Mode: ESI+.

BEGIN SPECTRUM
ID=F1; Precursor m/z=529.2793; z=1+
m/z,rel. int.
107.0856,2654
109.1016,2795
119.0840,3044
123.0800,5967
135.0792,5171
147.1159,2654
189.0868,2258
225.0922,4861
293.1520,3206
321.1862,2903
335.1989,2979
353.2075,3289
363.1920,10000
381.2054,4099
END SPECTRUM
Ion formula C30H41O8+; adduct and structure open. Retention time: 7.8 min.

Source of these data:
Sample origin: Oldenlandia diffusa
Instrument: 6545 Q-TOF LC/MS
Preparation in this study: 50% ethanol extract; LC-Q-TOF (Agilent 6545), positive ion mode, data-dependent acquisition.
Extract: 50% ethanol
Material: herbal medicine (traditional Chinese medicine) extract
Data set: TCM BHSSC 50% EtOH extract Positive ion data
